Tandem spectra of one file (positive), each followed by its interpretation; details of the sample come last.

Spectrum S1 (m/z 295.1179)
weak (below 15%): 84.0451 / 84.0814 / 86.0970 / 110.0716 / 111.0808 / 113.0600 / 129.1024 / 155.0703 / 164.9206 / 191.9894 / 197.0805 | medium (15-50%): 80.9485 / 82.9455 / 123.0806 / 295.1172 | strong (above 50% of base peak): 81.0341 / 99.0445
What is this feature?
Small ions: 155.0703 C8H11O3+, 129.1024 C6H13N2O+, 99.0445 C5H7O2+, 84.0814 C5H10N+. Eluted at 0.6 min.

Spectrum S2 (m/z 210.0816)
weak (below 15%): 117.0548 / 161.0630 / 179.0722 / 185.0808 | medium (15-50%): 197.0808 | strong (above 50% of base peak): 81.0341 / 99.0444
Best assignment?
Small ions: 117.0548 C5H9O3+. Eluted at 0.8 min.

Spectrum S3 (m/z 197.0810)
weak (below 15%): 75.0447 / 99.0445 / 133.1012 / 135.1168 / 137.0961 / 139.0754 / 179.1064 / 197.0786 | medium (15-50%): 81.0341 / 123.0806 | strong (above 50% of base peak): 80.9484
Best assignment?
Ion formula C10H13O4+; adduct and structure open. This scan alone may not settle the call. Some main peaks are unassigned, so the spectrum may be mixed. Eluted at 0.8 min.

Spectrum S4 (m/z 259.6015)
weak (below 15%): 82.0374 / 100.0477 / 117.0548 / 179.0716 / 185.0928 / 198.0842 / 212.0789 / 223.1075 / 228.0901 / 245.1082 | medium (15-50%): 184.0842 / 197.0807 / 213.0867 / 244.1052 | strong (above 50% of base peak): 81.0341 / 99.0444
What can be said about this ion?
No annotation. Eluted at 0.8 min.

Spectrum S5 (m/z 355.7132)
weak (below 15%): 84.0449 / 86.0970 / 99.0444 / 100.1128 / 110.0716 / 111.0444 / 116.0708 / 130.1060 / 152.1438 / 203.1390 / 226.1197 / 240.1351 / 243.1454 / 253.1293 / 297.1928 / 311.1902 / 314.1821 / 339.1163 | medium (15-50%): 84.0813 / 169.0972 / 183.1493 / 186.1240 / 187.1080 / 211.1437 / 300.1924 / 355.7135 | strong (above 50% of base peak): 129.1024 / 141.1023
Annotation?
Small ions: 152.1438 C10H18N+, 141.1023 C7H13N2O+, 129.1024 C6H13N2O+, 116.0708 C5H10NO2+, 111.0444 C6H7O2+, 110.0716 C5H8N3+, 99.0444 C5H7O2+, 86.0970 C5H12N+, 84.0813 C5H10N+, 84.0449 C4H6NO+. Eluted at 1.0 min.

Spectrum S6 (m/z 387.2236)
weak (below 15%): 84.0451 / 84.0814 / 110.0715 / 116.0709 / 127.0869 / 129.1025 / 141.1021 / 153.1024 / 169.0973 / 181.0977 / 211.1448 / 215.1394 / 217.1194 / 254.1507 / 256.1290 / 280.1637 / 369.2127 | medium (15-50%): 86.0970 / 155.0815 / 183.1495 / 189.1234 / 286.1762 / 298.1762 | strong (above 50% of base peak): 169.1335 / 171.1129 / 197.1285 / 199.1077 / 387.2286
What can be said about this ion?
Tentative formulas, best first: C17H31N4O6+, score 0.82. The first would be C17H30N4O6 as [M+H]+. Assuming C17H31N4O6+: main product ions: 369.2127 C17H29N4O5+, 298.1762 C14H24N3O4+, 286.1762 C13H24N3O4+, 256.1290 C11H18N3O4+, 254.1507 C12H20N3O3+, 217.1194 C9H17N2O4+, 215.1394 C10H19N2O3+, 211.1448 C11H19N2O2+, 199.1077 C9H15N2O3+, 197.1285 C10H17N2O2+, 189.1234 C8H17N2O3+, 183.1495 C10H19N2O+, 181.0977 C9H13N2O2+, 171.1129 C8H15N2O2+, 169.1335 C9H17N2O+, 169.0973 C8H13N2O2+, 155.0815 C7H11N2O2+, 153.1024 C8H13N2O+, 141.1021 C7H13N2O+, 129.1025 C6H13N2O+, 127.0869 C6H11N2O+, 116.0709 C5H10NO2+, 110.0715 C5H8N3+, 86.0970 C5H12N+, 84.0814 C5H10N+, 84.0451 C4H6NO+. Losses from the precursor: H2O to 369.2127. Eluted at 2.0 min.

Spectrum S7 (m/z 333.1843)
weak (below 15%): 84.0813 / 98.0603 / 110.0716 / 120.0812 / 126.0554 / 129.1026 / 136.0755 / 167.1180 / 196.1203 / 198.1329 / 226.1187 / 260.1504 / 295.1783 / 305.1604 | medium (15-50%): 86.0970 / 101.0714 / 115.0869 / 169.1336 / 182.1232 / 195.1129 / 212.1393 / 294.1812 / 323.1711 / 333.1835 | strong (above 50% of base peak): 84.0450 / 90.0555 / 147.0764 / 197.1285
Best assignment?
Tentative formulas, best first: C15H29N2O4S+, score 0.66. The first would be C15H28N2O4S as [M+H]+. Assuming C15H29N2O4S+: fragment formulas: 197.1285 C10H17N2O2+, 195.1129 C10H15N2O2+, 169.1336 C9H17N2O+, 167.1180 C9H15N2O+, 147.0764 C5H11N2O3+, 136.0755 C8H10NO+, 129.1026 C6H13N2O+, 126.0554 C6H8NO2+, 120.0812 C8H10N+, 115.0869 C5H11N2O+, 101.0714 C4H9N2O+, 98.0603 C5H8NO+, 90.0555 C3H8NO2+, 86.0970 C5H12N+, 84.0813 C5H10N+, 84.0450 C4H6NO+. Eluted at 2.0 min.

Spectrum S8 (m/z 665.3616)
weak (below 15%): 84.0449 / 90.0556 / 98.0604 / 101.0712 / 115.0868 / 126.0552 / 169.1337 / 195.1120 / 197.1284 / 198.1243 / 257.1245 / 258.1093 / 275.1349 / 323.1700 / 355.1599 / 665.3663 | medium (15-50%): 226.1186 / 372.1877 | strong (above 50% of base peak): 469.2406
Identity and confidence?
Small ions: 169.1337 C9H17N2O+, 126.0552 C6H8NO2+, 115.0868 C5H11N2O+, 101.0712 C4H9N2O+, 98.0604 C5H8NO+. Eluted at 2.1 min.

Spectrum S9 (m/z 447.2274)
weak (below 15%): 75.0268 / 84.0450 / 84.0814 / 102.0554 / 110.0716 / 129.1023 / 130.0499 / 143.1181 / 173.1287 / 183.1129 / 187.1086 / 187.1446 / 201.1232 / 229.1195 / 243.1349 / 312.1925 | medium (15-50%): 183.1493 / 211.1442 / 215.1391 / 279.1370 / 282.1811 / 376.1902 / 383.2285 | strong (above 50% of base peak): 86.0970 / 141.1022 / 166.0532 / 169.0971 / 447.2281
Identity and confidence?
Ion formula probably C19H35N4O6S+. Eluted at 2.3 min.
Peak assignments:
- m/z 75.0268 C3H7S+
- m/z 84.0450 C4H6NO+
- m/z 84.0814 C5H10N+
- m/z 86.0970 C5H12N+
- m/z 102.0554 C4H8NO2+
- m/z 110.0716 C5H8N3+
- m/z 129.1023 C6H13N2O+
- m/z 130.0499 C5H8NO3+
- m/z 141.1022 C7H13N2O+
- m/z 143.1181 C7H15N2O+
- m/z 166.0532 C5H12NO3S+
- m/z 169.0971 C8H13N2O2+
- m/z 173.1287 C8H17N2O2+
- m/z 183.1129 C9H15N2O2+
- m/z 183.1493 C10H19N2O+
- m/z 187.1086 C8H15N2O3+
- m/z 187.1446 C9H19N2O2+
- m/z 201.1232 C9H17N2O3+
- m/z 211.1442 C11H19N2O2+
- m/z 215.1391 C10H19N2O3+
- m/z 229.1195 C10H17N2O4+
- m/z 243.1349 C11H19N2O4+
- m/z 279.1370 C11H23N2O4S+
- m/z 282.1811 C14H24N3O3+
- m/z 312.1925 C15H26N3O4+
- m/z 376.1902 C16H30N3O5S+ loss of C3H5NO
- m/z 383.2285 C18H31N4O5+ loss of CH4OS
- m/z 447.2281 precursor
Ranked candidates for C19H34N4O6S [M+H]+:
- CC(C)CC(NC(=O)C(C)NC(=O)C1CCCN1)C(=O)NC(CCS(C)=O)C(=O)O (in silico): 11%
- other: 89%

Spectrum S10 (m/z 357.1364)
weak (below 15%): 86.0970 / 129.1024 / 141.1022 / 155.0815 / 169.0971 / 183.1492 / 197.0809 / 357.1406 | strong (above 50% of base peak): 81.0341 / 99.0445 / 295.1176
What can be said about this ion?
Small ions: 141.1022 C7H13N2O+, 99.0445 C5H7O2+, 86.0970 C5H12N+. Eluted at 2.3 min.

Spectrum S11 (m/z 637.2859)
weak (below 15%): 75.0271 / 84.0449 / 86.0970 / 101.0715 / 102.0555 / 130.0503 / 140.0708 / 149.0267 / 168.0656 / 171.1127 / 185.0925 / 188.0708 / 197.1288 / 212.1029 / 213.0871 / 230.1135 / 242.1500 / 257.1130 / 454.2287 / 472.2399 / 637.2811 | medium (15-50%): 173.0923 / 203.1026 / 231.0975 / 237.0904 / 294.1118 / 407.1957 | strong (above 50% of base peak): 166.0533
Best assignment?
Small ions: 173.0923 C7H13N2O3+, 171.1127 C8H15N2O2+, 168.0656 C8H10NO3+, 140.0708 C7H10NO2+, 102.0555 C4H8NO2+, 86.0970 C5H12N+. Eluted at 2.5 min.

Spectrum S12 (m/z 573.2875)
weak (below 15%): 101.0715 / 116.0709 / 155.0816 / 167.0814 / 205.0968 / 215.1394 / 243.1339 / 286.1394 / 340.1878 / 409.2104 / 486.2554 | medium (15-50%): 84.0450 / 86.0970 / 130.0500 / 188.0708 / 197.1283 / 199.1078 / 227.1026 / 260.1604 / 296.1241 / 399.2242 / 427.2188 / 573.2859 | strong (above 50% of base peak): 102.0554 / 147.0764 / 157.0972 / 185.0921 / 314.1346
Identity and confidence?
Ion formula probably C24H41N6O10+. Eluted at 2.6 min.
Peak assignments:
- m/z 84.0450 C4H6NO+
- m/z 86.0970 C5H12N+
- m/z 101.0715 C4H9N2O+
- m/z 102.0554 C4H8NO2+
- m/z 116.0709 C5H10NO2+
- m/z 130.0500 C5H8NO3+
- m/z 147.0764 C5H11N2O3+
- m/z 155.0816 C7H11N2O2+
- m/z 157.0972 C7H13N2O2+
- m/z 167.0814 C8H11N2O2+
- m/z 185.0921 C8H13N2O3+
- m/z 188.0708 C11H10NO2+
- m/z 197.1283 C10H17N2O2+
- m/z 199.1078 C9H15N2O3+
- m/z 205.0968 C11H13N2O2+
- m/z 215.1394 C10H19N2O3+
- m/z 227.1026 C10H15N2O4+
- m/z 243.1339 C11H19N2O4+
- m/z 260.1604 C11H22N3O4+
- m/z 286.1394 C12H20N3O5+
- m/z 296.1241 C13H18N3O5+
- m/z 314.1346 C13H20N3O6+
- m/z 340.1878 C16H26N3O5+
- m/z 427.2188 C19H31N4O7+
- m/z 486.2554 C21H36N5O8+ loss of C3H5NO2
- m/z 573.2859 precursor
Ranked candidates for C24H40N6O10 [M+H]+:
- CCC(C)C(NC(=O)C(CO)NC(=O)C1CCCN1C(=O)C(N)CCC(=O)O)C(=O)NC(CCC(N)=O)C(=O)O (in silico): 8%
- CC(C)CC(N)C(=O)N1CCCC1C(=O)NC(CCC(=O)O)C(=O)NC(C(=O)NCC(=O)NCC(=O)O)C(C)O: 6%
- other: 86%

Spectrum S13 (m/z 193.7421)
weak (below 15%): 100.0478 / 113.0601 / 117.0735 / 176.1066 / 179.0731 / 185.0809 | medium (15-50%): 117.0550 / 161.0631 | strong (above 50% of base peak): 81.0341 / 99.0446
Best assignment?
Unassigned. Eluted at 2.7 min.

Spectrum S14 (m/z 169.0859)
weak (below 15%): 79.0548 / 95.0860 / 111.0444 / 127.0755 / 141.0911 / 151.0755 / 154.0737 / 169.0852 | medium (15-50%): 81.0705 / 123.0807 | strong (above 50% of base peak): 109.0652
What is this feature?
Likely formula C9H12O3 ([M+H]+, ion C9H13O3+). Eluted at 3.0 min.
Peak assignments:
- m/z 79.0548 C6H7+ loss of C3H6O3
- m/z 81.0705 C6H9+ loss of C3H4O3
- m/z 109.0652 C7H9O+ loss of C2H4O2
- m/z 111.0444 C6H7O2+ loss of C3H6O
- m/z 127.0755 C7H11O2+ loss of C2H2O
- m/z 151.0755 C9H11O2+ loss of H2O
- m/z 169.0852 precursor
Ranked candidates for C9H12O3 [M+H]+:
- 3-methyl-2-(3-oxobutyl)-2H-furan-5-one, CC(=O)CCC1OC(=O)C=C1C: 17%
- 3,5-dimethyl-5-(2-oxopropyl)furan-2-one, CC(=O)CC1(C)C=C(C)C(=O)O1: 14%
- CC(=O)CCC1=C(C)COC1=O (in silico): 5%
- other: 64%

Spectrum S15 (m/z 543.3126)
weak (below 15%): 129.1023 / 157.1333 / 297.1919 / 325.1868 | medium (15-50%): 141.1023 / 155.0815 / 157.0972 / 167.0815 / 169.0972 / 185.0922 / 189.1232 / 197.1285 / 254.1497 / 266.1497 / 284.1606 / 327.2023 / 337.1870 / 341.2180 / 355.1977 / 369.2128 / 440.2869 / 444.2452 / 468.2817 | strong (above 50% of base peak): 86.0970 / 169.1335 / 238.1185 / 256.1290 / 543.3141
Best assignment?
Ion formula probably C24H43N6O8+. This ion alone may not settle the call. Eluted at 3.2 min.
Peak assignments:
- m/z 86.0970 C5H12N+
- m/z 129.1023 C6H13N2O+
- m/z 141.1023 C7H13N2O+
- m/z 155.0815 C7H11N2O2+
- m/z 157.0972 C7H13N2O2+
- m/z 157.1333 C8H17N2O+
- m/z 167.0815 C8H11N2O2+
- m/z 169.0972 C8H13N2O2+
- m/z 169.1335 C9H17N2O+
- m/z 185.0922 C8H13N2O3+
- m/z 189.1232 C8H17N2O3+
- m/z 197.1285 C10H17N2O2+
- m/z 238.1185 C11H16N3O3+
- m/z 254.1497 C12H20N3O3+
- m/z 256.1290 C11H18N3O4+
- m/z 266.1497 C13H20N3O3+
- m/z 284.1606 C13H22N3O4+
- m/z 355.1977 C16H27N4O5+
- m/z 369.2128 C17H29N4O5+
- m/z 440.2869 C21H38N5O5+
- m/z 444.2452 C19H34N5O7+ loss of C5H9NO
- m/z 468.2817 C22H38N5O6+ loss of C2H5NO2
- m/z 543.3141 precursor

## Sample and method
Source given for the study: environmental samples
MS platform: Q Exactive
Extract: PPL solid-phase extraction
Material: seawater dissolved organic matter
Dataset: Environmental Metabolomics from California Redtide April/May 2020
